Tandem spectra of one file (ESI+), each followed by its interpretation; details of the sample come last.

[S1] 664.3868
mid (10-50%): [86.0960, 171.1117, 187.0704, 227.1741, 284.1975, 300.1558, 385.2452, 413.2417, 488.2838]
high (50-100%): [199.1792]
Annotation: Small ions: 86.0960 C5H12N+. No confident formula. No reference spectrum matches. tR 216 s.

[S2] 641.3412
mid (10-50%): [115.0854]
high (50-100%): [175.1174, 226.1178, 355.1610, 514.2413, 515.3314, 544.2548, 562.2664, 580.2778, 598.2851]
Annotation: Small ions: 115.0854 C5H11N2O+. No confident formula. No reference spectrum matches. tR 217 s.

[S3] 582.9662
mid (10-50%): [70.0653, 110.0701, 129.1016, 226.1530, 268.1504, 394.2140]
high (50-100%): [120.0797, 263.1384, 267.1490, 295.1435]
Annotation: Small ions: 70.0653 C4H8N+. No confident formula. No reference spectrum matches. tR 217 s.

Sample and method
Source: Mus musculus
Acquired on: impact
Method: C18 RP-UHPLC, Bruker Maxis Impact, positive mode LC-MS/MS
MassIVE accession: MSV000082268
